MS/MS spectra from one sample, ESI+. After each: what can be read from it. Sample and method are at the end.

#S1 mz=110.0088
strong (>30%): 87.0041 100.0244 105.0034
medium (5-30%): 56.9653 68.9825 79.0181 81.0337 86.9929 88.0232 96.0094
Likely magnesium adduct ion: MgC3H4NO2+. (p = 0.94). Eluted at 0.6 min.

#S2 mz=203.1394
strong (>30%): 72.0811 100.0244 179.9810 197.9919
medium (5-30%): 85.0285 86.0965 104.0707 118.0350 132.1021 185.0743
Ion C9H19N2O3+, likely [M+H]+ of C9H18N2O3; structure open. Much of the strong signal is not assigned to this ion. Eluted at 0.6 min.

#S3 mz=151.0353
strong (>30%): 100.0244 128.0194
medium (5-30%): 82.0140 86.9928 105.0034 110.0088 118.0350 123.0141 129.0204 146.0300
Likely magnesium adduct ion: MgC5H7N2O2+. (p = 0.79). Eluted at 0.6 min.

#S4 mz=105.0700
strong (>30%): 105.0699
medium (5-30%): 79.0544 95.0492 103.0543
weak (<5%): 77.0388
Ion formula C8H9+; adduct and structure open. Eluted at 0.6 min.

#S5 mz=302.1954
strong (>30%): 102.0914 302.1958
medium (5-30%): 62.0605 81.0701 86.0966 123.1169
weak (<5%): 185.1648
Tentatively CC1(C)CC(OC(=O)CCC(=O)O)CC(C)(C)N1CCO (C15H27NO5, [M+H]+). (p = 0.65). Eluted at 0.7 min.
Possible structures for C15H27NO5 [M+H]+ (probability): CC1(C)CC(OC(=O)CCC(=O)O)CC(C)(C)N1CCO: 65% | CC1(C)CC(O)CC(C)(C)N1CCOC(=O)CCC(=O)O: 5% | CCON1C(C)(C)CC(OC(=O)CCC(=O)O)CC1(C)C: 4% | CC(O)N1C(C)(C)CC(OC(=O)CCC(=O)O)CC1(C)C: 3% | something else: 23%
Fragment ions: 62.0605 = C2H8NO+ | 81.0701 = C6H9+ | 86.0966 = C5H12N+ | 102.0914 = C5H12NO+ | 123.1169 = C9H15+ | 302.1958 = C15H28NO5+ precursor

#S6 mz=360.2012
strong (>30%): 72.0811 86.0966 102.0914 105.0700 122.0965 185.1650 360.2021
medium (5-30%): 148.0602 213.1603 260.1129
Ion C17H30NO7+, likely [M+H]+ of C17H29NO7; structure open. A better scan would help confirm this. (p = 0.85). Eluted at 0.7 min.
Possible structures for C17H29NO7 [M+H]+ (probability): CC1(C)CC(OC(=O)CC(CC(=O)O)C(=O)O)CC(C)(C)N1CCO (in silico): 11% | something else: 89%
Fragment ions: 72.0811 = C4H10N+ | 86.0966 = C5H12N+ | 102.0914 = C5H12NO+ | 105.0700 = C8H9+ | 122.0965 = C8H12N+ | 148.0602 = C5H10NO4+ | 260.1129 = C11H18NO6+ | 360.2021 = C17H30NO7+ precursor

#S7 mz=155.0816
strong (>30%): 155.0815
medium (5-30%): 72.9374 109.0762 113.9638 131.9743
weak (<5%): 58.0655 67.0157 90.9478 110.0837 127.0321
Reads as inorganic or metal-containing ion. (p = 0.80). Eluted at 0.8 min.

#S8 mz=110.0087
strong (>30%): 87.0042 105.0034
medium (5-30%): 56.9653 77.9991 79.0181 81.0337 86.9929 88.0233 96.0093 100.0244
Likely magnesium adduct ion: MgC3H4NO2+. (p = 0.94). Eluted at 0.8 min.

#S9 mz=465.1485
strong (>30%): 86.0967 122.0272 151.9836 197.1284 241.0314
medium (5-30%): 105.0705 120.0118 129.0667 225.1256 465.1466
Ion formula probably C17H29N4O7S2+. (p = 0.51). Eluted at 0.8 min.
Fragment ions: 86.0967 = C5H12N+ | 105.0705 = C8H9+ | 120.0118 = C3H6NO2S+ | 122.0272 = C3H8NO2S+ | 129.0667 = C5H9N2O2+ | 197.1284 = C10H17N2O2+ | 225.1256 = C14H15N3+• | 465.1466 = C17H29N4O7S2+ precursor

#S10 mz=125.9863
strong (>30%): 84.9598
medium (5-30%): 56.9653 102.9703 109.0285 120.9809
Likely calcium adduct ion: CaC3H4NO2+. (p = 0.65). Eluted at 0.8 min.

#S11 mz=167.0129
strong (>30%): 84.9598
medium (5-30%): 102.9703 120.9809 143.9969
Reads as inorganic or metal-containing ion. (p = 0.80). Eluted at 0.8 min.

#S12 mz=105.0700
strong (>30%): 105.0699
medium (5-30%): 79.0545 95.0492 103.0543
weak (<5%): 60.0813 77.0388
Ion formula C8H9+; adduct and structure open. Eluted at 0.8 min.

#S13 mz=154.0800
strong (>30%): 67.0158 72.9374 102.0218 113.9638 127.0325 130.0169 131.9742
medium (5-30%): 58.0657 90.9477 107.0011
No confident formula. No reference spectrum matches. Eluted at 0.8 min.

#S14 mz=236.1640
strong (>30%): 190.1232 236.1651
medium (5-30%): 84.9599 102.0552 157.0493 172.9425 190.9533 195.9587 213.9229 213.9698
Ion formula probably C14H22NO2+. Eluted at 0.9 min.

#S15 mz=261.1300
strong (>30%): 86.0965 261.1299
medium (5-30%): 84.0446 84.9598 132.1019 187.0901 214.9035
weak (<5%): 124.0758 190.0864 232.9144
No confident formula. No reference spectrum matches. Eluted at 0.9 min.

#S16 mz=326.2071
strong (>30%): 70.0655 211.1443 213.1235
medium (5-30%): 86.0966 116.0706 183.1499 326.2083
Tentatively Ile-Pro-Pro, CCC(C)C(N)C(=O)N1CCCC1C(=O)N1CCCC1C(=O)O or a related isomer (C16H27N3O4, [M+H]+). Likely class: Polypeptides. (p = 0.56). Eluted at 0.9 min.
Possible structures for C16H27N3O4 [M+H]+ (probability): Ile-Pro-Pro, CCC(C)C(N)C(=O)N1CCCC1C(=O)N1CCCC1C(=O)O: 56% | Leu-Pro-Pro, CC(C)CC(N)C(=O)N1CCCC1C(=O)N1CCCC1C(=O)O: 13% | something else: 31%
Fragment ions: 70.0655 = C4H8N+ | 86.0966 = C5H12N+ | 116.0706 = C5H10NO2+ | 183.1499 = C10H19N2O+ | 211.1443 = C11H19N2O2+ | 213.1235 = C10H17N2O3+ | 326.2083 = C16H28N3O4+ precursor

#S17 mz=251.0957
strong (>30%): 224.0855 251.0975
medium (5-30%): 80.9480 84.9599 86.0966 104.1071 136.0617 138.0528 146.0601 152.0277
Neutral losses: HCN to 224.0855. Low-mass fragments fit 86.0966 C5H12N+. Ranked ion formulas (unconfirmed): C11H15N4OS+ 0.24. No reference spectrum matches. Eluted at 0.9 min.

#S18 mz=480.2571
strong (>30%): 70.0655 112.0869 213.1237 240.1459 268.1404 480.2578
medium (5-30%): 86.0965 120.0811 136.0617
Ion formula probably C22H30N11O2+. Another ion of the same compound would help confirm this. (p = 0.69). Eluted at 0.9 min.
Fragment ions: 70.0655 = C4H8N+ | 86.0965 = C5H12N+ | 112.0869 = C5H10N3+ | 120.0811 = C8H10N+ | 136.0617 = C5H6N5+ | 240.1459 = C10H18N5O2+ | 268.1404 = C9H16N8O2+• | 480.2578 = C22H30N11O2+ precursor

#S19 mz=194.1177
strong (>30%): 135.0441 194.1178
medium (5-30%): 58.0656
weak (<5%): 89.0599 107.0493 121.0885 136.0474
Ion C11H16NO2+, likely [M]+ of C11H16NO2; structure open. (p = 0.86). Eluted at 1.0 min.
Possible structures for C11H16NO2 [M]+ (probability): (4-carboxyphenyl)methyl-trimethylazanium, C[N+](C)(C)Cc1ccc(C(=O)O)cc1: 57% | (3-carboxyphenyl)methyl-trimethylazanium, C[N+](C)(C)Cc1cccc(C(=O)O)c1: 6% | something else: 37%
Fragment ions: 58.0656 = C3H8N+ | 107.0493 = C7H7O+ loss of C4H9NO | 135.0441 = C8H7O2+ loss of C3H9N | 194.1178 = C11H16NO2+ precursor

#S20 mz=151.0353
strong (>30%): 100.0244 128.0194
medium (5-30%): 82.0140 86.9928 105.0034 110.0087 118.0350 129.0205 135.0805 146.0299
Likely magnesium adduct ion: MgC5H7N2O2+. (p = 0.79). Eluted at 1.0 min.

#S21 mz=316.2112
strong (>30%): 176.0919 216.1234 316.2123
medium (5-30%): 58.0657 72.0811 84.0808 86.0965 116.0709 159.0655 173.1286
Ion C16H30NO5+, likely [M+H]+ of C16H29NO5; structure open. (p = 0.75). Eluted at 1.0 min.
Possible structures for C16H29NO5 [M+H]+ (probability): C=C(CC(=O)OC)OOCCN1C(C)(C)CC(O)CC1(C)C: 9% | COC(=O)CCC(=O)OCCN1C(C)(C)CC(O)CC1(C)C: 5% | something else: 86%
Fragment ions: 58.0657 = C3H8N+ | 72.0811 = C4H10N+ | 84.0808 = C5H10N+ | 86.0965 = C5H12N+ | 116.0709 = C5H10NO2+ | 159.0655 = C7H11O4+ | 176.0919 = C7H14NO4+ | 216.1234 = C10H18NO4+ | 316.2123 = C16H30NO5+ precursor

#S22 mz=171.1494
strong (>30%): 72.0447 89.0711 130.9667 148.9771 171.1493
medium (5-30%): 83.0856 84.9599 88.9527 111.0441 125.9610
Ion formula probably C9H19N2O+. Much of the strong signal is not assigned to this ion. Eluted at 1.0 min.

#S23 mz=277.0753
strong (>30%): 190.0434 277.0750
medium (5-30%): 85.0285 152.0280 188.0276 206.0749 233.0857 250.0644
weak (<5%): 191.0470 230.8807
Ion C12H13N4O2S+, likely [M+H]+ of C12H12N4O2S; structure open. (p = 0.82). Eluted at 1.0 min.
Possible structures for C12H12N4O2S [M+H]+ (probability): O=C1OCC2CN(c3ncnc4sccc34)CCN12: 40% | something else: 60%
Fragment ions: 85.0285 = C4H5O2+ | 152.0280 = C6H6N3S+ | 188.0276 = C9H6N3S+ loss of C3H7NO2 | 190.0434 = C9H8N3S+ loss of C3H5NO2 | 206.0749 = C10H12N3S+ loss of C2HNO2 | 233.0857 = C11H13N4S+ loss of CO2 | 250.0644 = C11H12N3O2S+ loss of HCN | 277.0750 = C12H13N4O2S+ precursor

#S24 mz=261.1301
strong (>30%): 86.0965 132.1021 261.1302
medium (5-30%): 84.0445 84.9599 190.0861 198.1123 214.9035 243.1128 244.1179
No confident formula. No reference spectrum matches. Eluted at 1.1 min.

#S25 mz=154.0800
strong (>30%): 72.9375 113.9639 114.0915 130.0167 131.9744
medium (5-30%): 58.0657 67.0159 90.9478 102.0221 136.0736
No confident formula. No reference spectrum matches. Eluted at 1.1 min.

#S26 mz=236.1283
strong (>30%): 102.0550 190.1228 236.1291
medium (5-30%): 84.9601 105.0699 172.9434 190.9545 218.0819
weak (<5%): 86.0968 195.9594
Ion C13H18NO3+, likely [M+H]+ of C13H17NO3; structure open. (p = 0.84). Eluted at 1.1 min.
Fragment ions: 86.0968 = C5H12N+ | 102.0550 = C4H8NO2+ | 105.0699 = C8H9+ | 190.1228 = C12H16NO+ loss of CH2O2 | 236.1291 = C13H18NO3+ precursor

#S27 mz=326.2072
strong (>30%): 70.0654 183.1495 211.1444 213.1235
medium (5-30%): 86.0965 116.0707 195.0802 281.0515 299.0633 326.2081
Ranked ion formulas (unconfirmed): C16H28N3O4+ 0.52. The first would be C16H27N3O4 as [M+H]+. If C16H28N3O4+: assigned ions: 213.1235 C10H17N2O3+, 211.1444 C11H19N2O2+, 183.1495 C10H19N2O+, 116.0707 C5H10NO2+, 86.0965 C5H12N+, 70.0654 C4H8N+. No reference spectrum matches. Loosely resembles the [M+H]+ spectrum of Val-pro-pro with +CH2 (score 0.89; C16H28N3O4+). Eluted at 1.1 min.

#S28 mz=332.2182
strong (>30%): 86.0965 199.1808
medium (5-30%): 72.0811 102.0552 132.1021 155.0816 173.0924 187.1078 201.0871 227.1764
Ion C15H30N3O5+, likely [M+H]+ of C15H29N3O5; structure open. Likely class: Polypeptides. (p = 0.97). Eluted at 1.1 min.
Possible structures for C15H29N3O5 [M+H]+ (probability): Ile-Ile-Ser, CCC(C)C(N)C(=O)NC(C(=O)NC(CO)C(=O)O)C(C)CC: 9% | Ile-Leu-Ser, CCC(C)C(N)C(=O)NC(CC(C)C)C(=O)NC(CO)C(=O)O: 8% | Leu-Ile-Ser, CCC(C)C(NC(=O)C(N)CC(C)C)C(=O)NC(CO)C(=O)O: 7% | Leu-Leu-Ser, CC(C)CC(N)C(=O)NC(CC(C)C)C(=O)NC(CO)C(=O)O: 5% | something else: 71%
Fragment ions: 72.0811 = C4H10N+ | 86.0965 = C5H12N+ | 102.0552 = C4H8NO2+ | 132.1021 = C6H14NO2+ | 155.0816 = C7H11N2O2+ | 173.0924 = C7H13N2O3+ | 187.1078 = C8H15N2O3+ | 199.1808 = C11H23N2O+ | 201.0871 = C8H13N2O4+ | 227.1764 = C12H23N2O2+

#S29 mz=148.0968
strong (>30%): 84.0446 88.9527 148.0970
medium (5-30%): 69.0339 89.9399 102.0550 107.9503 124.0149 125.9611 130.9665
Ion formula C6H14NO3+; adduct and structure open. Eluted at 1.1 min.

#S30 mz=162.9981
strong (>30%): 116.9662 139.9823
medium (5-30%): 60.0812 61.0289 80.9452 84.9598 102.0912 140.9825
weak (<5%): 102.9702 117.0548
Reads as inorganic or metal-containing ion. A better scan would help confirm this. (p = 0.78). Eluted at 1.1 min.

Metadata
Source given for the study: environmental samples
Mass spectrometer: Q Exactive
Study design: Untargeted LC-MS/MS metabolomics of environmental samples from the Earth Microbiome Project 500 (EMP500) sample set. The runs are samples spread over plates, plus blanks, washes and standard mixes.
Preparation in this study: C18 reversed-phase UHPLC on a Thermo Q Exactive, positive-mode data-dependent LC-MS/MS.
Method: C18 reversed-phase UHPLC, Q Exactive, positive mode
Data set: EMP 500 Metabolomics
Keywords: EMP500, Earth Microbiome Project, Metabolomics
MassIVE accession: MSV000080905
